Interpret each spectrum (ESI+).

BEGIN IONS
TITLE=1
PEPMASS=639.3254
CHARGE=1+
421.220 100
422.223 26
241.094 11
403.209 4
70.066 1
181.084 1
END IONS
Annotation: Candidate ion formulas, none certain: C33H48N2NaO9+ (score 0.09, explains 100%). Retention 1.8 min.

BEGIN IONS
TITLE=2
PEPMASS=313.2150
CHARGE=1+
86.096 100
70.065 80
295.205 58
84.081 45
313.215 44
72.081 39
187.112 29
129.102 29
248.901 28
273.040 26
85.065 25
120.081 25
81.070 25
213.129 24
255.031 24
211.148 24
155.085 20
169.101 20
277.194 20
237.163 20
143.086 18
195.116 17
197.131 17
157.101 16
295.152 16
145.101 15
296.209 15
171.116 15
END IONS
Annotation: Neutral losses: H2O to 295.205, 2 H2O to 277.194. Small ions: 171.116 C13H15+, 169.101 C13H13+, 157.101 C12H13+, 155.085 C12H11+, 145.101 C11H13+, 143.086 C11H11+, 120.081 C8H10N+, 86.096 C5H12N+, 84.081 C5H10N+, 81.070 C6H9+, 72.081 C4H10N+, 70.065 C4H8N+. Often a marker: 120.081 (phenylalanine immonium), 86.096 (leucine or isoleucine immonium), 84.081 (lysine or pipecolate immonium); isomers are possible. Retention 2.0 min.

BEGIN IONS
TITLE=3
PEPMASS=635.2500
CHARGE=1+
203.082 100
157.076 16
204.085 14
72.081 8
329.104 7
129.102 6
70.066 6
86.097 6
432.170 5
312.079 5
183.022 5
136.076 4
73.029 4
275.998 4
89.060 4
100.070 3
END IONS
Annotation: Small ions: 157.076 C10H9N2+, 86.097 C5H12N+, 72.081 C4H10N+, 70.066 C4H8N+. Retention 1.8 min.

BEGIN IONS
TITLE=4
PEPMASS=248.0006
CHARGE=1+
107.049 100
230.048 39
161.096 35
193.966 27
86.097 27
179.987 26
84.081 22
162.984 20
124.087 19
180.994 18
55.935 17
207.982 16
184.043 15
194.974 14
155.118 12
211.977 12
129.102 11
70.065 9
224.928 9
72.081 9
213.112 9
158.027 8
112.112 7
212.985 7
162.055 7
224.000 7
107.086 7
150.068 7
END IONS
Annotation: Unknown. Retention 1.6 min.

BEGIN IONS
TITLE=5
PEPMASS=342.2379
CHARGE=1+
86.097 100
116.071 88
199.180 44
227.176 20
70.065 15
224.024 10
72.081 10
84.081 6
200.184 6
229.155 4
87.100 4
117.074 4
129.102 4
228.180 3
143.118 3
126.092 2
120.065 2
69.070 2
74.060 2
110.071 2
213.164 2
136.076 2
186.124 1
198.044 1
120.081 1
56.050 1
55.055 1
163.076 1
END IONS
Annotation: Tentatively Ile-Ile-Pro, CCC(C)C(N)C(=O)NC(C(=O)N1CCCC1C(=O)O)C(C)CC or a related isomer (C17H31N3O4, [M+H]+). Class: Carboxylic acids and derivatives. Retention 2.1 min.
Chance of each structure for C17H31N3O4 [M+H]+: Ile-Ile-Pro, CCC(C)C(N)C(=O)NC(C(=O)N1CCCC1C(=O)O)C(C)CC (0.25) | Ile-Leu-Pro, CCC(C)C(N)C(=O)NC(CC(C)C)C(=O)N1CCCC1C(=O)O (0.08) | Leu-Ile-Pro, CCC(C)C(NC(=O)C(N)CC(C)C)C(=O)N1CCCC1C(=O)O (0.05) | Leu-Leu-Pro, CC(C)CC(N)C(=O)NC(CC(C)C)C(=O)N1CCCC1C(=O)O (0.05) | none of these (0.57)
Assigned peaks: 70.065 C4H8N+ | 72.081 C4H10N+ | 84.081 C5H10N+ | 86.097 C5H12N+ | 116.071 C5H10NO2+ | 129.102 C6H13N2O+ | 199.180 C11H23N2O+ | 227.176 C12H23N2O2+ | 229.155 C11H21N2O3+

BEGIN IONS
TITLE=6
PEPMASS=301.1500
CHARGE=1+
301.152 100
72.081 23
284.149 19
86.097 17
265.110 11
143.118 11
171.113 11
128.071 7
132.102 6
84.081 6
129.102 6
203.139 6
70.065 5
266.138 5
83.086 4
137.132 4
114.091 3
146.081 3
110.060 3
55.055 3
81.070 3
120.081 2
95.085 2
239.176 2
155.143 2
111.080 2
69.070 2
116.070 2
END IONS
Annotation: Small ions: 146.081 C6H12NO3+, 120.081 C8H10N+, 116.070 C5H10NO2+, 95.085 C7H11+, 86.097 C5H12N+, 84.081 C5H10N+, 83.086 C6H11+, 81.070 C6H9+, 72.081 C4H10N+, 70.065 C4H8N+, 69.070 C5H9+, 55.055 C4H7+. Often a marker: 86.097 (leucine or isoleucine immonium), 84.081 (lysine or pipecolate immonium), 70.065 (proline immonium); isomers are possible. Candidate ion formulas, none certain: C12H21N4O5+ (score 0.14, explains 94%). Retention 2.0 min.

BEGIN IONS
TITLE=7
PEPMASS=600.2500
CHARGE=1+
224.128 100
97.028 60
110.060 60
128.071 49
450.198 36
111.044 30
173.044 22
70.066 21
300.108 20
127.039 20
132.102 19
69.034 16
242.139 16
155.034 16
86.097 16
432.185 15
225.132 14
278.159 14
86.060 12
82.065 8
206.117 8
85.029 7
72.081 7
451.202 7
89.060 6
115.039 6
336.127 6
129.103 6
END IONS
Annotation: C24H42NO16+; most likely C24H41NO16 as [M+H]+. No structure assigned. Class: Organooxygen compounds. Retention 1.9 min.
Assigned peaks: 69.034 C4H5O+ | 70.066 C4H8N+ | 72.081 C4H10N+ | 82.065 C5H8N+ | 85.029 C4H5O2+ | 86.060 C4H8NO+ | 86.097 C5H12N+ | 89.060 C4H9O2+ | 97.028 C5H5O2+ | 110.060 C6H8NO+ | 111.044 C6H7O2+ | 115.039 C5H7O3+ | 127.039 C6H7O3+ | 128.071 C6H10NO2+ | 132.102 C6H14NO2+ | 155.034 C7H7O4+ | 173.044 C7H9O5+ | 206.117 C12H16NO2+ | 224.128 C12H18NO3+ | 242.139 C12H20NO4+ | 278.159 C12H24NO6+ | 300.108 C13H18NO7+ | 336.127 C13H22NO9+ | 432.185 C19H30NO10+ | 450.198 C19H32NO11+

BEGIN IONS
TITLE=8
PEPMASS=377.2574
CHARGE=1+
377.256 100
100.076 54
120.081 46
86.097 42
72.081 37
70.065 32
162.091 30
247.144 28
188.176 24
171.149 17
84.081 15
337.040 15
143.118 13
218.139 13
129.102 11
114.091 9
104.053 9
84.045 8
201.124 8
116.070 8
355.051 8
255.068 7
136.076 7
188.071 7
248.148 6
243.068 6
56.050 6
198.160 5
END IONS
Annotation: Small ions: 120.081 C8H10N+, 116.070 C5H10NO2+, 86.097 C5H12N+, 84.081 C5H10N+, 84.045 C4H6NO+, 72.081 C4H10N+, 70.065 C4H8N+, 56.050 C3H6N+. Often a marker: 120.081 (phenylalanine immonium), 86.097 (leucine or isoleucine immonium), 84.081 (lysine or pipecolate immonium); isomers are possible. Retention 2.0 min.

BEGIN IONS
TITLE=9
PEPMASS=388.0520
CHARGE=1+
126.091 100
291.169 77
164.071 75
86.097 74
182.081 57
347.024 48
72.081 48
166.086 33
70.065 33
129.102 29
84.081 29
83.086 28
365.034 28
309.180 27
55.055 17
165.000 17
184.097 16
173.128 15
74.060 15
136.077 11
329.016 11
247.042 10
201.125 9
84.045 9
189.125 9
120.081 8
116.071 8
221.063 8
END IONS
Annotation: Small ions: 136.077 C8H10NO+, 120.081 C8H10N+, 116.071 C5H10NO2+, 86.097 C5H12N+, 84.081 C5H10N+, 84.045 C4H6NO+, 83.086 C6H11+, 74.060 C3H8NO+, 72.081 C4H10N+, 70.065 C4H8N+, 55.055 C4H7+. Often a marker: 86.097 (leucine or isoleucine immonium), 84.081 (lysine or pipecolate immonium), 70.065 (proline immonium); isomers are possible. Retention 1.8 min.

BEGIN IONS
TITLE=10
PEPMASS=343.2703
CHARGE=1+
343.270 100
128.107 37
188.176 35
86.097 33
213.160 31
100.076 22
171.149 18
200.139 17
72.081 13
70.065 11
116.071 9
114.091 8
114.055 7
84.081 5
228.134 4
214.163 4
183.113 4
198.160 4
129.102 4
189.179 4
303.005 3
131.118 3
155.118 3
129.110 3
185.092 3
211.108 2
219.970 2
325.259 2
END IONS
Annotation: C17H35N4O3+; most likely C17H34N4O3 as [M+H]+. No structure assigned. Retention 1.6 min.
Assigned peaks: 70.065 C4H8N+ | 72.081 C4H10N+ | 84.081 C5H10N+ | 86.097 C5H12N+ | 100.076 C5H10NO+ | 114.055 C5H8NO2+ | 114.091 C6H12NO+ | 116.071 C5H10NO2+ | 128.107 C7H14NO+ | 129.102 C6H13N2O+ | 131.118 C6H15N2O+ | 155.118 C8H15N2O+ | 171.149 C9H19N2O+ | 183.113 C9H15N2O2+ | 185.092 C8H13N2O3+ | 188.176 C9H22N3O+ | 198.160 C10H20N3O+ | 200.139 C9H18N3O2+ | 213.160 C11H21N2O2+ | 228.134 C10H18N3O3+ | 325.259 C17H33N4O2+ (loss of H2O) | 343.270 C17H35N4O3+ precursor

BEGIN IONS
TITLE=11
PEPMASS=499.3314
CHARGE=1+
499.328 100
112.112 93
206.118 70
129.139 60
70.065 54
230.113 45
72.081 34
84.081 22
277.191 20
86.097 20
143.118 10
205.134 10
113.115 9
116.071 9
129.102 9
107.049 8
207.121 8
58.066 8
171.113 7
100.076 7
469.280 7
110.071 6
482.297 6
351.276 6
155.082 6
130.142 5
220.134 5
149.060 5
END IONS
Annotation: Tentative composition C28H43N4O4+. Retention 2.0 min.
Chance of each structure for C28H42N4O4 [M+H]+: O=C(CCc1ccccc1O)NCCCNCCCCNCCCNC(=O)CCc1ccccc1O (0.11) | NCCCN(CCCCN(CCCN)C(=O)CCc1ccc(O)cc1)C(=O)CCc1ccc(O)cc1 (in silico) (0.05) | NCCCNCCCCN(CCCNC(=O)CCc1ccc(O)cc1)C(=O)CCc1ccc(O)cc1 (in silico) (0.03) | none of these (0.81)
Assigned peaks: 58.066 C3H8N+ | 70.065 C4H8N+ | 72.081 C4H10N+ | 84.081 C5H10N+ | 86.097 C5H12N+ | 100.076 C5H10NO+ | 107.049 C7H7O+ | 110.071 C5H8N3+ | 112.112 C7H14N+ | 116.071 C5H10NO2+ | 129.102 C6H13N2O+ | 129.139 C7H17N2+ | 143.118 C7H15N2O+ | 149.060 C9H9O2+ | 155.082 C7H11N2O2+ | 171.113 C8H15N2O2+ | 205.134 C12H17N2O+ | 206.118 C12H16NO2+ | 220.134 C13H18NO2+ | 230.113 C9H16N3O4+ | 277.191 C16H25N2O2+ | 351.276 C19H35N4O2+ | 469.280 C26H37N4O4+ (loss of C2H6) | 499.328 C28H43N4O4+ precursor

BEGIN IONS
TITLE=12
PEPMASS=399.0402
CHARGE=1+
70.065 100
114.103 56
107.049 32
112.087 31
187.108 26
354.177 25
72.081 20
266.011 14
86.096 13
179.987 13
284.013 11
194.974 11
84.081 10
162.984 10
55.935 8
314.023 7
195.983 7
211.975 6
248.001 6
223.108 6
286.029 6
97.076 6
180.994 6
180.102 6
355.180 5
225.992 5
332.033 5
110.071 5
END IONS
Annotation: Small ions: 97.076 C5H9N2+, 86.096 C5H12N+, 84.081 C5H10N+, 72.081 C4H10N+, 70.065 C4H8N+. Often a marker: 70.065 (proline immonium); isomers are possible. Retention 1.6 min.

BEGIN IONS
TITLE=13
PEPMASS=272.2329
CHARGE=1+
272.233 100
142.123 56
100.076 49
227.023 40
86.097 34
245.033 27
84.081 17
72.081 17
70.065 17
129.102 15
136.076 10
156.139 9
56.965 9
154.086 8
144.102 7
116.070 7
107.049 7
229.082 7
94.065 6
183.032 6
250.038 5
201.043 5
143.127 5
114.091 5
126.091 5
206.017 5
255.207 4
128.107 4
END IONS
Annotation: Tentative composition C14H30N3O2+. Retention 1.6 min.
Assigned peaks: 70.065 C4H8N+ | 72.081 C4H10N+ | 84.081 C5H10N+ | 86.097 C5H12N+ | 94.065 C6H8N+ | 100.076 C5H10NO+ | 107.049 C7H7O+ | 114.091 C6H12NO+ | 116.070 C5H10NO2+ | 126.091 C7H12NO+ | 128.107 C7H14NO+ | 129.102 C6H13N2O+ | 136.076 C8H10NO+ | 142.123 C8H16NO+ | 144.102 C7H14NO2+ | 156.139 C9H18NO+ | 255.207 C14H27N2O2+ (loss of NH3) | 272.233 C14H30N3O2+ precursor

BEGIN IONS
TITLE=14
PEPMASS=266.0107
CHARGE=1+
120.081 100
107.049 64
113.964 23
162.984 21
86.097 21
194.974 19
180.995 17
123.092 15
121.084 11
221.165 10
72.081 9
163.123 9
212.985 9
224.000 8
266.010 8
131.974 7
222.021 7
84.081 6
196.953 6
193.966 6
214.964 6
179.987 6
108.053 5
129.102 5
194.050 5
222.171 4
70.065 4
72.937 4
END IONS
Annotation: Not annotated. Retention 1.6 min.

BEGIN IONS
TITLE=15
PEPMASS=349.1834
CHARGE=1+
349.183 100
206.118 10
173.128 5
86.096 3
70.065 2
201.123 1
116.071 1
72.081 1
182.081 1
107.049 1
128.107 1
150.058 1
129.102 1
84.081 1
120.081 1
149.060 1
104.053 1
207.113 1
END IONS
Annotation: Small ions: 120.081 C8H10N+, 116.071 C5H10NO2+, 86.096 C5H12N+, 84.081 C5H10N+, 72.081 C4H10N+, 70.065 C4H8N+. Often a marker: 86.096 (leucine or isoleucine immonium), 70.065 (proline immonium); isomers are possible. Retention 1.9 min.

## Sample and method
Source: Rattus norvegicus
MS platform: Q Exactive
Material: feces
Data set: ONR RatStudy
Tags: Sleep Deprivation
